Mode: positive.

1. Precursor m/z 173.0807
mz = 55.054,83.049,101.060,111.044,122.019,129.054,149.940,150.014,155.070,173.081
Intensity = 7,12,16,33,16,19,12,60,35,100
ion = C4H7+,C5H7O+ (loss of C3H6O3),C5H9O2+ (loss of C3H4O2),C6H7O2+ (loss of C2H6O2),-,C6H9O3+ (loss of C2H4O),-,-,C8H11O3+ (loss of H2O),C8H13O4+ (precursor)
What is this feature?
The ion is C8H13O4+. (p = 0.96). RT 11.1 min.
Structure candidates, most likely first: 6-(2-hydroxyethoxy)-6-oxohexanoic acid, O=C(O)CCCCC(=O)OCCO as [M+H-H2O]+ 35%; 1,4-dioxecane-5,10-dione, O=C1CCCCC(=O)OCCO1 as [M+H]+ 21%; not listed 44%

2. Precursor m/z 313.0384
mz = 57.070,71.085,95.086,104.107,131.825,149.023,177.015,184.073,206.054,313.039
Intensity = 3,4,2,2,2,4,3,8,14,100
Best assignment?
By mass alone: 104.107 C5H14NO+, 95.086 C7H11+, 71.085 C5H11+, 57.070 C4H9+. RT 11.2 min.

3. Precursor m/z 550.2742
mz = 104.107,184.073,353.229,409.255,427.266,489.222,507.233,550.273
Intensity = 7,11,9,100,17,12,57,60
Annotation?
Candidate ion formulas, none certain: C27H40N3O9+ (84% of fragment height). Precursor loses C2H8NO4P to 409.255. By mass alone: 104.107 C5H14NO+. RT 11.8 min.

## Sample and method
Organism or sample type: Homo sapiens
Material: plasma
Method: LC-MS/MS positive, data-dependent MS2 setting IE2
Title: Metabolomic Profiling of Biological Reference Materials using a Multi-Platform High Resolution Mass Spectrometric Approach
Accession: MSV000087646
